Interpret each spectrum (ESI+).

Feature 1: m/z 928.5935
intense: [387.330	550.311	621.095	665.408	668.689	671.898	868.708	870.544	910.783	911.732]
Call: Ion formula probably C49H87NO13P+. Much of the strong signal is not assigned to this ion. RT = 17.3 min

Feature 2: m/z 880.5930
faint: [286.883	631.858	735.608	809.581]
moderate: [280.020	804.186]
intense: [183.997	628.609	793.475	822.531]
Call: Ion formula probably C45H87NO13P+. RT = 17.3 min

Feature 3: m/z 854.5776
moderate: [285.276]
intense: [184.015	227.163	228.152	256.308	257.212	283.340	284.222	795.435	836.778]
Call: Ion formula probably C43H85NO13P+. RT = 17.4 min

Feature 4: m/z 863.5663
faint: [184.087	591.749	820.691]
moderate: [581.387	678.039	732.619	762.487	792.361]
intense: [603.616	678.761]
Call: Ion formula probably C45H84O13P+. Another ion of the same compound would help confirm this. Much of the strong signal is not assigned to this ion. RT = 17.4 min

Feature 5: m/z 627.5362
moderate: [91.055 [C7H7+]	93.070 [C7H9+]	105.070 [C8H9+]	109.102 [C8H13+]	133.102 [C10H13+]	203.180 [C15H23+]]
intense: [95.086 [C7H11+]	119.086 [C9H11+]	341.306 [C21H41O3+]	627.537 [C41H71O4+ precursor]]
Call: Ion formula probably C41H71O4+. RT = 17.5 min

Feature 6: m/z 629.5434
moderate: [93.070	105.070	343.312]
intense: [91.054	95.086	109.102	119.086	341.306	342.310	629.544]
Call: Ion formula probably C41H71O4+. Class: Glycerolipids. The selected precursor is its M+2 isotope peak. RT = 17.6 min

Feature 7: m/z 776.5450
faint: [550.407]
moderate: [184.007	591.565	759.395]
intense: [603.534 [C39H71O4+]	635.503 [C35H72O7P+]]
Call: Ion formula probably C41H79NO10P+. A better scan would help confirm this. RT = 18.2 min

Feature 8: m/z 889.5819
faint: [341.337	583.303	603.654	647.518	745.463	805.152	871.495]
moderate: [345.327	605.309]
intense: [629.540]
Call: Ion formula probably C47H86O13P+. A better scan would help confirm this. RT = 18.4 min

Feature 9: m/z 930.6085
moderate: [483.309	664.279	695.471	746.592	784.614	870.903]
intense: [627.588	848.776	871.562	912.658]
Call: Ion formula probably C49H89NO13P+. RT = 18.4 min

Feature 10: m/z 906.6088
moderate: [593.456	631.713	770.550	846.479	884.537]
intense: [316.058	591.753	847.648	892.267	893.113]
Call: Ion formula probably C47H89NO13P+. Much of the strong signal is not assigned to this ion. RT = 18.5 min

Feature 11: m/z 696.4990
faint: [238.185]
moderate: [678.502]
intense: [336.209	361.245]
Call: C39H71NO7P+; most likely C39H70NO7P as [M+H]+. No structure assigned. Class: Glycerophospholipids. A better scan would help confirm this. RT = 18.7 min

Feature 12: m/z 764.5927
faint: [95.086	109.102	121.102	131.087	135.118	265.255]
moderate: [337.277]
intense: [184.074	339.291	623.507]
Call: Small ions: 131.087 C10H11+, 121.102 C9H13+, 109.102 C8H13+, 95.086 C7H11+. RT = 18.7 min

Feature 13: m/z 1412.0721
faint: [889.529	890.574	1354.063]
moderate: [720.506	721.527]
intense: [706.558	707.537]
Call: Ion formula probably C76H153N2O16P2+. Another ion of the same compound would help confirm this. Much of the strong signal is not assigned to this ion. RT = 18.7 min

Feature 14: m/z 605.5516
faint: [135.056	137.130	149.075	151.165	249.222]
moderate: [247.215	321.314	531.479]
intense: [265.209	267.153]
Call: Ion formula probably C39H73O4+. A better scan would help confirm this. Much of the strong signal is not assigned to this ion. RT = 19.3 min

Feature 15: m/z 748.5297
faint: [185.082	607.501	624.593	690.567]
moderate: [184.027	359.248 [C22H33NO3+•]	388.213	730.499]
intense: [390.254]
Call: The ion is C43H75NO7P+. Class: Glycerophospholipids. A better scan would help confirm this. RT = 19.6 min

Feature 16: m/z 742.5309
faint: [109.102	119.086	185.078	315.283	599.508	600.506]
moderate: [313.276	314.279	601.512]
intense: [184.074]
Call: Ion formula probably C41H75NO8P+. The selected precursor is its M+2 isotope peak. RT = 19.6 min

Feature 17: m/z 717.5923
faint: [575.578 [C39H75O2+]]
moderate: [699.571]
intense: [184.032	576.532]
Call: Ion formula probably C40H82N2O6P+. A better scan would help confirm this. RT = 19.9 min

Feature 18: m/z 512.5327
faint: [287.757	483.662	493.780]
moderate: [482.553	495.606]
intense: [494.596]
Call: Likely inorganic or metal-containing ion. RT = 20.2 min

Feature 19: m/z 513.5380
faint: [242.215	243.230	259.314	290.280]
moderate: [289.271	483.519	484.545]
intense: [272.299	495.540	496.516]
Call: Likely inorganic or metal-containing ion. A better scan would help confirm this. RT = 20.3 min

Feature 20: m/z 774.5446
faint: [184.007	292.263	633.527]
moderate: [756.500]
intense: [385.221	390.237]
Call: Ion formula probably C45H77NO7P+. A better scan would help confirm this. RT = 20.3 min

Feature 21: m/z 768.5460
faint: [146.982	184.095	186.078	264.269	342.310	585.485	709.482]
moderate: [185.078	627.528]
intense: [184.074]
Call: Ion formula probably C43H77NO8P+. The selected precursor is its M+2 isotope peak. RT = 20.3 min

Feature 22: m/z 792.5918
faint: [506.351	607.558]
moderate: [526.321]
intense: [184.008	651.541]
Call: Ion formula probably C46H83NO7P+. RT = 20.4 min

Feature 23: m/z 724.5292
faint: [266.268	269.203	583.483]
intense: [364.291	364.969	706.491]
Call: Ion formula probably C41H75NO7P+. A better scan would help confirm this. RT = 20.6 min

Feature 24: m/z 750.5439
faint: [387.329 [C26H43O2+]]
moderate: [361.301	364.305	732.576]
intense: [390.326]
Call: A weak lead: PE 38:4, C43H78NO8P, [M+H-H2O]+. RT = 20.9 min

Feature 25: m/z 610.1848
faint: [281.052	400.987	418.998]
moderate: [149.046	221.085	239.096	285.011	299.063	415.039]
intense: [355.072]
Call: Likely siloxane background ion. RT = 20.9 min

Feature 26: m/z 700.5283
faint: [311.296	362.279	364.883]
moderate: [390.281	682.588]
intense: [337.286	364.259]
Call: The ion is C39H75NO7P+. A better scan would help confirm this. RT = 21.0 min

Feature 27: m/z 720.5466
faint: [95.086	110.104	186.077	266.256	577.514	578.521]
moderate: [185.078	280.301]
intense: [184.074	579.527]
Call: Ion formula probably C39H77NO8P+. The selected precursor is its M+2 isotope peak. RT = 21.3 min

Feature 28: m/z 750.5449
faint: [184.046	390.299	609.531]
moderate: [359.237	387.286	732.538 [C43H75NO6P+]]
intense: [364.247	392.270]
Call: Ion formula probably C43H77NO7P+. Class: Glycerophospholipids. RT = 21.4 min

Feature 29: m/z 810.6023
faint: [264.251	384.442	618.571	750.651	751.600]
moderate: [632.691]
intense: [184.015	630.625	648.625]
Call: C46H85NO8P+; most likely C46H84NO8P as [M+H]+. No structure assigned. RT = 21.4 min

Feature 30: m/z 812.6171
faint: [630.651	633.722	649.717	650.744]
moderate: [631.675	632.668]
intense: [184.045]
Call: Ion formula probably C46H87NO8P+. RT = 21.4 min

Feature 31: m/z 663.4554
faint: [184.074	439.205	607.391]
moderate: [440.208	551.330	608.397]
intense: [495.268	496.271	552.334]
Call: [M+H]+ of C42H63O4P, probably Tris(2,4-di-tert-butylphenyl)phosphate, CC(C)(C)c1ccc(OP(=O)(Oc2ccc(C(C)(C)C)cc2C(C)(C)C)Oc2ccc(C(C)(C)C)cc2C(C)(C)C)c(C(C)(C)C)c1. RT = 21.5 min

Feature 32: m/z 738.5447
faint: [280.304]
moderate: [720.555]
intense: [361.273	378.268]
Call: Ion formula probably C42H77NO7P+. RT = 21.5 min

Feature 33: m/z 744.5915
faint: [480.444]
moderate: [504.390]
intense: [184.061 [C8H10NO4+]	603.572 [C40H75O3+]]
Call: C42H83NO7P+; most likely C42H82NO7P as [M+H]+. No structure assigned. Class: Glycerophospholipids. RT = 21.8 min

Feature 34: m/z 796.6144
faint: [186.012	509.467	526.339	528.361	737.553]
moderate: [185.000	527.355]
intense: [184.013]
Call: Ion formula probably C44H86NNaO7P+. The selected precursor is its M+2 isotope peak. RT = 21.9 min

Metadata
Organism: Homo sapiens
Mass spectrometer: LTQ Orbitrap Velos
Preparation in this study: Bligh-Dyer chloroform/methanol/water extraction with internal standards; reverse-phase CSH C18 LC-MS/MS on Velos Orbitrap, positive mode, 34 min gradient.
Sample metadata: strain: HEK293T-ACE2; treatment: mock infection; material: cells
Title: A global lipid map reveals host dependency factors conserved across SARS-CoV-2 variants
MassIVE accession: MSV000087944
